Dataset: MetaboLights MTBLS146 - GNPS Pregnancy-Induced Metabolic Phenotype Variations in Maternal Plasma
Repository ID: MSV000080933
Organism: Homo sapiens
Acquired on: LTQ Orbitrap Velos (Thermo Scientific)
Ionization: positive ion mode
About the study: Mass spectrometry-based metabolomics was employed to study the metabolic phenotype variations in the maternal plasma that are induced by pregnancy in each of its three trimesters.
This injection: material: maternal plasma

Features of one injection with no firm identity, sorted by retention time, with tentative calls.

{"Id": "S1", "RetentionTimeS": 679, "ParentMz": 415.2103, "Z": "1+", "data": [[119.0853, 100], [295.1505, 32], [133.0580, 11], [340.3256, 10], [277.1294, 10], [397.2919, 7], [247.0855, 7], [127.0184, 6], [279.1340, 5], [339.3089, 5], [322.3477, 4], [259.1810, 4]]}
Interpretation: Best ion formula, uncertain: C24H31O6+. A better scan would help confirm this.
Annotated peaks: 119.0853 C9H11+; 295.1505 C23H19+

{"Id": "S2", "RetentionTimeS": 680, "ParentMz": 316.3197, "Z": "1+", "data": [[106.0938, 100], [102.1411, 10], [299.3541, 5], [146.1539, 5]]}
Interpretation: Best ion formula, uncertain: C19H42NO2+. A better scan would help confirm this. Much of the strong signal is not assigned to this ion.

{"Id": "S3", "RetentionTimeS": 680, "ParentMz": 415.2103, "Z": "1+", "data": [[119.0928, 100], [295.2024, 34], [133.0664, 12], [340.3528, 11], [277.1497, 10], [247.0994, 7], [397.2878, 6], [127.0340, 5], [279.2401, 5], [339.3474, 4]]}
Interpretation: Best ion formula, uncertain: C24H31O6+. A better scan would help confirm this.

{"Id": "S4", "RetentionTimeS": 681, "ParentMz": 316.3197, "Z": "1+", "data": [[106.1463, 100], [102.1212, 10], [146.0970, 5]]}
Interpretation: Best ion formula, uncertain: C19H42NO2+. A better scan would help confirm this. Much of the strong signal is not assigned to this ion.

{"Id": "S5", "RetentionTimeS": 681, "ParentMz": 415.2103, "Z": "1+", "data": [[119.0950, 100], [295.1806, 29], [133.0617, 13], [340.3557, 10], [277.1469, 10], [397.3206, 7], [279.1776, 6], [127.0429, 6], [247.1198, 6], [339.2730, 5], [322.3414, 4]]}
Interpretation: Best ion formula, uncertain: C22H32NaO6+. A better scan would help confirm this. Much of the strong signal is not assigned to this ion.

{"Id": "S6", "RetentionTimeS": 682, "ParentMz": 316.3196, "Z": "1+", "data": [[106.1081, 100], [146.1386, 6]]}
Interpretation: Best ion formula, uncertain: C19H42NO2+. A better scan would help confirm this. Much of the strong signal is not assigned to this ion.

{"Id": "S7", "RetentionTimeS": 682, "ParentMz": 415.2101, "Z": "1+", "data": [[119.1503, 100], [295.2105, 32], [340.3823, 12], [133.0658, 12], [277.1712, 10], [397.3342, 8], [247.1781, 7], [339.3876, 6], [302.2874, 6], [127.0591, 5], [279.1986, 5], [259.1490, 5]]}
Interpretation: Best ion formula, uncertain: C24H31O6+. A better scan would help confirm this. Much of the strong signal is not assigned to this ion.

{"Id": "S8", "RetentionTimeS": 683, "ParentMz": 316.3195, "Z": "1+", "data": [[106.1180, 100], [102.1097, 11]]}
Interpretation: Best ion formula, uncertain: C19H42NO2+. A better scan would help confirm this. Much of the strong signal is not assigned to this ion.

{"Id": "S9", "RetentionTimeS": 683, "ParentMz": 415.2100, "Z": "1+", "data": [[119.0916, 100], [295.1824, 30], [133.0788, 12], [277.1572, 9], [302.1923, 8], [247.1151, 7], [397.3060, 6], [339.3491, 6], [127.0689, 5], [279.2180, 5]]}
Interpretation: Best ion formula, uncertain: C24H31O6+. A better scan would help confirm this.

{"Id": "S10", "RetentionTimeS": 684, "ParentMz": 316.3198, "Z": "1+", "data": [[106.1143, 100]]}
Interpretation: Best ion formula, uncertain: C19H42NO2+. A better scan would help confirm this. Much of the strong signal is not assigned to this ion.

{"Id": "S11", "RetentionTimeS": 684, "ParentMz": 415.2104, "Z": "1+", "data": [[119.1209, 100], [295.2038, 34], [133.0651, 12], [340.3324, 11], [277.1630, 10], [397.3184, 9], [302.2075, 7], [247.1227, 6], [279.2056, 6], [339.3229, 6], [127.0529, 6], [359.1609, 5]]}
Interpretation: Best ion formula, uncertain: C24H31O6+. A better scan would help confirm this. Much of the strong signal is not assigned to this ion.

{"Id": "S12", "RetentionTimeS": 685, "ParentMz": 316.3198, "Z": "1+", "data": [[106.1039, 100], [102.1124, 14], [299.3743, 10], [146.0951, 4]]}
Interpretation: Best ion formula, uncertain: C19H42NO2+. A better scan would help confirm this. Much of the strong signal is not assigned to this ion.

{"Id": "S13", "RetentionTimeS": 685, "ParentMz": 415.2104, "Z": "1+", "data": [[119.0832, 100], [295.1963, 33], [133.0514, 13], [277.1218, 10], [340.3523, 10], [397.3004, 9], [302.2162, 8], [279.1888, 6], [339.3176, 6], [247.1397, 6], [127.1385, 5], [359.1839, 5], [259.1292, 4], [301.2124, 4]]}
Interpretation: Best ion formula, uncertain: C24H31O6+. A better scan would help confirm this. Much of the strong signal is not assigned to this ion.

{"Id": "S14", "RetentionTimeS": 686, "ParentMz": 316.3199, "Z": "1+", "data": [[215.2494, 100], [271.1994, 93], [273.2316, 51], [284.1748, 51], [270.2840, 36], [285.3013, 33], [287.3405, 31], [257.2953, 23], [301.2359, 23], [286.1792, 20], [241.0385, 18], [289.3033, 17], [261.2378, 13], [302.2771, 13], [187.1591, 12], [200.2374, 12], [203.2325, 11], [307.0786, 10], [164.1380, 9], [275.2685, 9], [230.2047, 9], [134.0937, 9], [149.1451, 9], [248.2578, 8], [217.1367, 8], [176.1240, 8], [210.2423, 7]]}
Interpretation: Best ion formula, uncertain: C19H42NO2+. A better scan would help confirm this. Much of the strong signal is not assigned to this ion.

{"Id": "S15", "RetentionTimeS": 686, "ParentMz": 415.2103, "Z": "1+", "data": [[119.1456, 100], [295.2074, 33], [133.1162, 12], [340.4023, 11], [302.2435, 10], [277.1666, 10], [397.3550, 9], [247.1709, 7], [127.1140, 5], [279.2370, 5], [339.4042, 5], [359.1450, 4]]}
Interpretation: Best ion formula, uncertain: C24H31O6+. A better scan would help confirm this. Much of the strong signal is not assigned to this ion.

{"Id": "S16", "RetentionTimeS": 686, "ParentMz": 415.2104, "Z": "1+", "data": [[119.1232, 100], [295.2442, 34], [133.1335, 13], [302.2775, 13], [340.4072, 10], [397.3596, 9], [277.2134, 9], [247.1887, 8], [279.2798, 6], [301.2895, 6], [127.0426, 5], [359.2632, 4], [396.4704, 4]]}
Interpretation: Best ion formula, uncertain: C24H31O6+. A better scan would help confirm this. Much of the strong signal is not assigned to this ion.

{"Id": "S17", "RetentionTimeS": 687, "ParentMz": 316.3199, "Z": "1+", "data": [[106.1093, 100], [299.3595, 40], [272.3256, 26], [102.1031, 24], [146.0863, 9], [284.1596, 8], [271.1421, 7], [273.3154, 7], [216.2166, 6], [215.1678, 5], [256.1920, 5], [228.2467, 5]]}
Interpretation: Best ion formula, uncertain: C19H42NO2+. A better scan would help confirm this. Much of the strong signal is not assigned to this ion.

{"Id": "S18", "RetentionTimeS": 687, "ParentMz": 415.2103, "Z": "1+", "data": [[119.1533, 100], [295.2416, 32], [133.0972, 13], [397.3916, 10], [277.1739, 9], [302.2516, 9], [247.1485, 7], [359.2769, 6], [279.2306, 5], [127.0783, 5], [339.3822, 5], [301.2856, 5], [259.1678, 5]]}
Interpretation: Best ion formula, uncertain: C24H31O6+. A better scan would help confirm this. Much of the strong signal is not assigned to this ion.

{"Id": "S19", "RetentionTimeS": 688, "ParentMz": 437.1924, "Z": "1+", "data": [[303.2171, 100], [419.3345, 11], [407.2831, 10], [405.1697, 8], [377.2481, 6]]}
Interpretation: Best ion formula, uncertain: C24H30NaO6+. Another ion of the same compound would help confirm this. Much of the strong signal is not assigned to this ion.
